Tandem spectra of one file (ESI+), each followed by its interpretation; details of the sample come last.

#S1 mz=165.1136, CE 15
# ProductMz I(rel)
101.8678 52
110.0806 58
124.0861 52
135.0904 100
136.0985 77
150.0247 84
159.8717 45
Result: Ion formula C8H13N4+; adduct and structure open. A better scan would help confirm this. The spectrum may be mixed. RT 717 s.

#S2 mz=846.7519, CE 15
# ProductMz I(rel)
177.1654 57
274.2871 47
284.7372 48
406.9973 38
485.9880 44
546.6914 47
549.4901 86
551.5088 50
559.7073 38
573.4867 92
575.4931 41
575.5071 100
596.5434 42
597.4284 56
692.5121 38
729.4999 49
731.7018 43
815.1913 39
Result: Best ion formula, uncertain: C53H100NO6+. Much of the strong signal is not assigned to this ion. RT 728 s.

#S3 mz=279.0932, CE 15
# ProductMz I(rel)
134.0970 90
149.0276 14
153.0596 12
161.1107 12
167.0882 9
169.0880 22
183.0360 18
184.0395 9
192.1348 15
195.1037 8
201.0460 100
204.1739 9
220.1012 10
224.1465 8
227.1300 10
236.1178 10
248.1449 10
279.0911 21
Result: Ion formula C18H16OP+; adduct and structure open. A better scan would help confirm this. Much of the strong signal is not assigned to this ion. RT 731 s.

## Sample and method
Mass spectrometer: Waters SYNAPT G2-S
